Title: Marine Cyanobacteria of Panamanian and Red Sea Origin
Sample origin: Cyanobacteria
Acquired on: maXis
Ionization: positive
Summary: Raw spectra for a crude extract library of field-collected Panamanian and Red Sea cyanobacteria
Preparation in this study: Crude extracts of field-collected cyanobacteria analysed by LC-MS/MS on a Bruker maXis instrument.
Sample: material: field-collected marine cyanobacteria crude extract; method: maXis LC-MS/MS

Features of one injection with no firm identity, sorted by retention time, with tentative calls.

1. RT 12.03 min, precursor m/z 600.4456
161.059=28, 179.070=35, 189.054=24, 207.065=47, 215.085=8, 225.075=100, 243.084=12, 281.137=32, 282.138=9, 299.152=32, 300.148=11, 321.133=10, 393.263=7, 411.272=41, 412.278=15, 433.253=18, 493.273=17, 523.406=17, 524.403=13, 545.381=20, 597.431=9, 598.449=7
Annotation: Best ion formula, uncertain: C33H62NO8+. Another ion of the same compound would help confirm this. Estimated probability 0.64.
Fragment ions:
411.272 C23H39O6+
321.133 C17H21O6+
281.137 C15H21O5+
243.084 C11H15O6+
225.075 C11H13O5+
215.085 C17H11+
207.065 C11H11O4+
189.054 C11H9O3+
179.070 C10H11O3+
161.059 C10H9O2+

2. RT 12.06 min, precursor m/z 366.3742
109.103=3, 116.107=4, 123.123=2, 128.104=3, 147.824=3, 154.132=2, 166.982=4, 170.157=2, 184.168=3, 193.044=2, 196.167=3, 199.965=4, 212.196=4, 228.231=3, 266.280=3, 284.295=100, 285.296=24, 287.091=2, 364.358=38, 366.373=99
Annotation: [M+H]+ of C24H47NO; a weak lead is N-cyclohexyloctadecanamide, CCCCCCCCCCCCCCCCCC(=O)NC1CCCCC1 or something close to it. Estimated probability 0.54.
Fragment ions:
366.373 C24H48NO+ precursor
284.295 C18H38NO+
116.107 C6H14NO+
Chance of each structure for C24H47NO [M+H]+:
N-cyclohexyloctadecanamide, CCCCCCCCCCCCCCCCCC(=O)NC1CCCCC1: 54%
none of these: 46%

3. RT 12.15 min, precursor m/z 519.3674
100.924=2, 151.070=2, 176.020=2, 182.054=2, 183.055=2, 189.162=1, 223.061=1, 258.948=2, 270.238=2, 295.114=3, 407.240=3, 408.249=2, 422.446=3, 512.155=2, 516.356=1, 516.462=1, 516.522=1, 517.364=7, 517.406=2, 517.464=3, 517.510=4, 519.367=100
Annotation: Best ion formula, uncertain: C29H52NaO6+. A better scan would help confirm this.

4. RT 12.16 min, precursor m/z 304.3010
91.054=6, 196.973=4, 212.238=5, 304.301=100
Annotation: Best ion formula, uncertain: C21H38N+. Likely class: Benzene and substituted derivatives. Estimated probability 0.89.
Fragment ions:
304.301 C21H38N+ precursor
212.238 C14H30N+
91.054 C7H7+

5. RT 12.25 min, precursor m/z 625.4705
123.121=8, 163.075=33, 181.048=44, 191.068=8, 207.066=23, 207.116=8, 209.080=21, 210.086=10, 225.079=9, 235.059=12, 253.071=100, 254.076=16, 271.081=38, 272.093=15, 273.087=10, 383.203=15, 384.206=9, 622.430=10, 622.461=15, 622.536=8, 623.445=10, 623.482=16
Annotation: Best ion formula, uncertain: C36H65O8+. Estimated probability 0.59.
Fragment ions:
383.203 C20H31O7+
271.081 C12H15O7+
253.071 C12H13O6+
235.059 C12H11O5+
209.080 C11H13O4+
207.116 C16H15+
207.066 C11H11O4+
191.068 C11H11O3+
181.048 C9H9O4+
163.075 C10H11O2+

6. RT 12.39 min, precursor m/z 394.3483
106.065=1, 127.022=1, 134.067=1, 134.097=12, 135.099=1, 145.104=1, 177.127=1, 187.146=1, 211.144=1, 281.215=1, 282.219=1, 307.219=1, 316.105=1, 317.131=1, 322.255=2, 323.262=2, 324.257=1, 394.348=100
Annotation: [M+H]+ of C28H43N; best candidate, uncertain: DODPA, CC(C)(C)CC(C)(C)c1ccc(Nc2ccc(C(C)(C)CC(C)(C)C)cc2)cc1. Likely class: Benzene and substituted derivatives. Estimated probability 0.68.
Fragment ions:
394.348 C28H44N+ precursor
322.255 C23H32N+
282.219 C20H28N+
187.146 C14H19+
134.097 C9H12N+
106.065 C7H8N+
Chance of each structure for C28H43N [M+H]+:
DODPA, CC(C)(C)CC(C)(C)c1ccc(Nc2ccc(C(C)(C)CC(C)(C)C)cc2)cc1: 68%
CCCCCC(C)(C)c1ccc(Nc2ccc(C(C)(C)CCCCC)cc2)cc1: 12%
CCC(C)(C)C(C)(C)c1ccc(Nc2ccc(C(C)(C)C(C)(C)CC)cc2)cc1: 4%
none of these: 16%

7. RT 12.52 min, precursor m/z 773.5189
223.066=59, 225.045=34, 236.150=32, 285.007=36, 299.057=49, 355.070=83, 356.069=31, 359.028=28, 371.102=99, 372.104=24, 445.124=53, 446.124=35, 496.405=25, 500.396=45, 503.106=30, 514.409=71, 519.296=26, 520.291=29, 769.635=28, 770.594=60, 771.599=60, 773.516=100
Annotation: Reads as siloxane background ion. A better scan would help confirm this. Estimated probability 0.93.

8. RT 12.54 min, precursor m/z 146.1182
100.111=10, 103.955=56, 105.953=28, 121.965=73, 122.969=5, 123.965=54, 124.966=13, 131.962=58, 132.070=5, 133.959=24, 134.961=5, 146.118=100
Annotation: Reads as inorganic or metal-containing ion. Estimated probability 0.80.

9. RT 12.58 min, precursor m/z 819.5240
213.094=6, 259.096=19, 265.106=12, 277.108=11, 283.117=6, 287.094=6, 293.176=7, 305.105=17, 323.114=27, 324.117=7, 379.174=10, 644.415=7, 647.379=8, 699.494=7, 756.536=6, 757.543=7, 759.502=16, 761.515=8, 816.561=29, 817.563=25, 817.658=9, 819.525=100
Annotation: Ion C44H76NaO12+, likely [M+Na]+ of C44H76O12; structure open. Estimated probability 0.75.
Fragment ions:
819.525 C44H76NaO12+ precursor
759.502 C42H72NaO10+
699.494 C37H72NaO10+
647.379 C34H56NaO10+
323.114 C16H19O7+
277.108 C15H17O5+

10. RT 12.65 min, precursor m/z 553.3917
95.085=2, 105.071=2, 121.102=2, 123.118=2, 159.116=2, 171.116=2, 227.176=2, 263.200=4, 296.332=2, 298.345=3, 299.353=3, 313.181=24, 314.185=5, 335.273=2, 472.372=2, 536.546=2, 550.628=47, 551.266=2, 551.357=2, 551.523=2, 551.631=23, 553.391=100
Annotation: Best ion formula, uncertain: C30H58NaO5S+.

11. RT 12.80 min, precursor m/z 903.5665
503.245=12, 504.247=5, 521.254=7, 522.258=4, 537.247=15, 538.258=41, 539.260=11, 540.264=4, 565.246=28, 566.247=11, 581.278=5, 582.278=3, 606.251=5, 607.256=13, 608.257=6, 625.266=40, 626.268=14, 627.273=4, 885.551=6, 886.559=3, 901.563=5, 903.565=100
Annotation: [M+H]+ of C55H74N4O7; a weak lead is C=Cc1c(C)c2cc3nc(c4c5nc(cc6[nH]c(cc1[nH]2)c(C)c6CC)C(C)=C5C(=O)OC4(O)C(=O)OC)C(CCC(=O)OCC=C(C)CCCC(C)CCCC(C)CCCC(C)C)C3C or something close to it. A better scan would help confirm this. Estimated probability 0.56.
Fragment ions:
903.565 C55H75N4O7+ precursor
885.551 C55H73N4O6+
625.266 C35H37N4O7+
607.256 C35H35N4O6+
606.251 C37H36NO7+
581.278 C34H37N4O5+
565.246 C33H33N4O5+
537.247 C32H33N4O4+
522.258 C29H36N3O6+
Chance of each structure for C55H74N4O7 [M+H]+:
C=Cc1c(C)c2cc3nc(c4c5nc(cc6[nH]c(cc1[nH]2)c(C)c6CC)C(C)=C5C(=O)OC4(O)C(=O)OC)C(CCC(=O)OCC=C(C)CCCC(C)CCCC(C)CCCC(C)C)C3C: 56%
none of these: 44%

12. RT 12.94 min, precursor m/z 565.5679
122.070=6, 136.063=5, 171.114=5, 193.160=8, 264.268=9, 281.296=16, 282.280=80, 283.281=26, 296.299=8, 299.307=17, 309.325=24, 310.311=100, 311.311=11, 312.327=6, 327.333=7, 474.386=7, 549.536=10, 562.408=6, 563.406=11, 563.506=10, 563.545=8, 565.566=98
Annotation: Likely N-[2-(hexadecanoylamino)ethyl]octadecanamide, CCCCCCCCCCCCCCCCCC(=O)NCCNC(=O)CCCCCCCCCCCCCCC or a close isomer (C36H72N2O2, [M+H]+). Estimated probability 0.71.
Fragment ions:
565.566 C36H73N2O2+ precursor
549.536 C35H69N2O2+
312.327 C20H42NO+
310.311 C20H40NO+
309.325 C20H41N2+
299.307 C18H39N2O+
282.280 C18H36NO+
281.296 C18H37N2+
264.268 C18H34N+
193.160 C13H21O+
171.114 C8H15N2O2+
Chance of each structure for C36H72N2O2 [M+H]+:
N-[2-(hexadecanoylamino)ethyl]octadecanamide, CCCCCCCCCCCCCCCCCC(=O)NCCNC(=O)CCCCCCCCCCCCCCC: 71%
none of these: 29%

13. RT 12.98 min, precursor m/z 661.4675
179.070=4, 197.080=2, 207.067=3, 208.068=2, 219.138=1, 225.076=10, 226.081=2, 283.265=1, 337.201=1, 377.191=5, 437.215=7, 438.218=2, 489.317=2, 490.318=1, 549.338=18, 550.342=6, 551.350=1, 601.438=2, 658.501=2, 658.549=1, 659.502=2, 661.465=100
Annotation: Best ion formula, uncertain: C37H66NaO8+. Estimated probability 0.57.
Fragment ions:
661.465 C37H66NaO8+ precursor
601.438 C35H62NaO6+
551.350 C29H52NaO8+
549.338 C29H50NaO8+
489.317 C27H46NaO6+
437.215 C21H34NaO8+
377.191 C19H30NaO6+
283.265 C18H35O2+
225.076 C11H13O5+
207.067 C11H11O4+
179.070 C10H11O3+

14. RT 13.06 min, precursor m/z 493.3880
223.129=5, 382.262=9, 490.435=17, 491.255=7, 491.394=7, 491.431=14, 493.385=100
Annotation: Best ion formula, uncertain: C28H54NaO5+. A better scan would help confirm this.

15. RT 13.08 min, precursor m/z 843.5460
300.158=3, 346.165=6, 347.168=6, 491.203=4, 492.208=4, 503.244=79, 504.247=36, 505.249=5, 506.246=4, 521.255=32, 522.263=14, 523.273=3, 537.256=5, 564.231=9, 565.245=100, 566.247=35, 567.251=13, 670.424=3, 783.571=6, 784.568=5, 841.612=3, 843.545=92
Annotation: Best ion formula, uncertain: C53H71N4O5+. Likely class: Tetrapyrroles and derivatives. A better scan would help confirm this. Estimated probability 0.73.
Fragment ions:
843.545 C53H71N4O5+ precursor
565.245 C33H33N4O5+
537.256 C32H33N4O4+
522.263 C34H36NO4+
521.255 C32H33N4O3+
503.244 C32H31N4O2+
346.165 C19H24NO5+
Chance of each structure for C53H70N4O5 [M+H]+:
Aristophyll-C, C=Cc1c(C)c2cc3nc(c4c5[nH]c(cc6nc(cc1[nH]2)C(C)=C6CC)c(C)c5C(=O)OC4=O)C(CCC(=O)OCC=C(C)CCCC(C)CCCC(C)CCCC(C)C)C3C: 25%
C=CC1=C(C)c2cc3[nH]c(c4c5[nH]c(cc6nc(cc1n2)C(C)=C6CC)c(C)c5C(=O)OC4=O)C(CCC(=O)OCC(C)=CCCC(C)CCCC(C)CCCC(C)CC)C3C: 3%
none of these: 72%

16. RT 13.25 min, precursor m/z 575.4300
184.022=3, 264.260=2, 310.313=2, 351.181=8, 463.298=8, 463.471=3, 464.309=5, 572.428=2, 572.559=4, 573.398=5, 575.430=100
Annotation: Best ion formula, uncertain: C33H60NaO6+. A better scan would help confirm this.

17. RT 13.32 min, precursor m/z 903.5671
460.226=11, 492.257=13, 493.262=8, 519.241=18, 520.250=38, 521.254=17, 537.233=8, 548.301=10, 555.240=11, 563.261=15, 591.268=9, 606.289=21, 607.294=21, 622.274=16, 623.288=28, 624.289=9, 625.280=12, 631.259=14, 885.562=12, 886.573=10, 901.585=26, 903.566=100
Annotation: Ion C55H75N4O7+, likely [M+H]+ of C55H74N4O7; structure open. Likely class: Tetrapyrroles and derivatives. A better scan would help confirm this. Estimated probability 0.70.
Fragment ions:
903.566 C55H75N4O7+ precursor
885.562 C55H73N4O6+
623.288 C36H39N4O6+
622.274 C38H40NO7+
607.294 C36H39N4O5+
591.268 C38H39O6+
563.261 C34H35N4O4+
555.240 C34H35O7+
548.301 C33H42NO6+
492.257 C33H34NO3+
Chance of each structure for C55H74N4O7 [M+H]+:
C=Cc1c(C)c2cc3nc(c4c5nc(cc6[nH]c(cc1[nH]2)c(C)c6CC)C(C)=C5C(=O)OC4(O)C(=O)OC)C(CCC(=O)OCC=C(C)CCCC(C)CCCC(C)CCCC(C)C)C3C: 34%
none of these: 66%

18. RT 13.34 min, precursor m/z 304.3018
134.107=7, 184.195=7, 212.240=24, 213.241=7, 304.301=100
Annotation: Best ion formula, uncertain: C21H38N+.

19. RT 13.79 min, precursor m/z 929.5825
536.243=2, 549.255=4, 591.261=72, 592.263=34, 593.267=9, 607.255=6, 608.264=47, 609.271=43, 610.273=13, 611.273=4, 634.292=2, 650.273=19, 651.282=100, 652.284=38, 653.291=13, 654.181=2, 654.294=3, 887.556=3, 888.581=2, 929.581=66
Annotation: Best ion formula, uncertain: C57H77N4O7+. Estimated probability 0.61.
Fragment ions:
929.581 C57H77N4O7+ precursor
653.291 C37H41N4O7+
651.282 C37H39N4O7+
609.271 C35H37N4O6+
608.264 C37H38NO7+
607.255 C35H35N4O6+
591.261 C35H35N4O5+

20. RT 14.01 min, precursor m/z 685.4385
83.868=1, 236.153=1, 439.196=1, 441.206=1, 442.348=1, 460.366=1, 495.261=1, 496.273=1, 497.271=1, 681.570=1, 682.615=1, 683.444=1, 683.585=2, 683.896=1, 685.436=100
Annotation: Best ion formula, uncertain: C42H63NaO4P+. Another ion of the same compound would help confirm this.

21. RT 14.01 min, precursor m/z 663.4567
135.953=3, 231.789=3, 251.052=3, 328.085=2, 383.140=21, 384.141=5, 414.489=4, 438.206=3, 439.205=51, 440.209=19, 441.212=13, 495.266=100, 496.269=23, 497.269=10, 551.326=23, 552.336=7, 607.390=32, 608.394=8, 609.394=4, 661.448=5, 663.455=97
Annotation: [M+H]+ of C42H63O4P, probably Tris(2,4-di-tert-butylphenyl)phosphate, CC(C)(C)c1ccc(OP(=O)(Oc2ccc(C(C)(C)C)cc2C(C)(C)C)Oc2ccc(C(C)(C)C)cc2C(C)(C)C)c(C(C)(C)C)c1. Likely class: Organic phosphoric acids and derivatives. Estimated probability 0.74.
Fragment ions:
663.455 C42H64O4P+ precursor
607.390 C38H56O4P+
551.326 C34H48O4P+
495.266 C30H40O4P+
439.205 C26H32O4P+
383.140 C22H24O4P+
Chance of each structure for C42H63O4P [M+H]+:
Tris(2,4-di-tert-butylphenyl)phosphate, CC(C)(C)c1ccc(OP(=O)(Oc2ccc(C(C)(C)C)cc2C(C)(C)C)Oc2ccc(C(C)(C)C)cc2C(C)(C)C)c(C(C)(C)C)c1: 74%
none of these: 26%

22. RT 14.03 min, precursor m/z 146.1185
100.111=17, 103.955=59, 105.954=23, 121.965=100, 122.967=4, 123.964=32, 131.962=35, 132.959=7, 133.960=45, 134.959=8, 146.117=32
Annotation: Best ion formula, uncertain: C7H16NO2+. Much of the strong signal is not assigned to this ion.

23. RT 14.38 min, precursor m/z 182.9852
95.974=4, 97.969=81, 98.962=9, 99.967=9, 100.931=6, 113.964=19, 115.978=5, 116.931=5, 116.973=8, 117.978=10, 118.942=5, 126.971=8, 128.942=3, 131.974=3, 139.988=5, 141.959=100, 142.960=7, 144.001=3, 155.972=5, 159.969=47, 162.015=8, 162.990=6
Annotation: Reads as inorganic or metal-containing ion. Estimated probability 0.80.

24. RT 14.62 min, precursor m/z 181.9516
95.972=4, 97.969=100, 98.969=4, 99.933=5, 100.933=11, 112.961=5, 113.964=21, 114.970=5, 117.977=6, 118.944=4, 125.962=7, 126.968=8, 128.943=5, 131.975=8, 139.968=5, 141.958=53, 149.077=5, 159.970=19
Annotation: Reads as inorganic or metal-containing ion. Estimated probability 0.80.
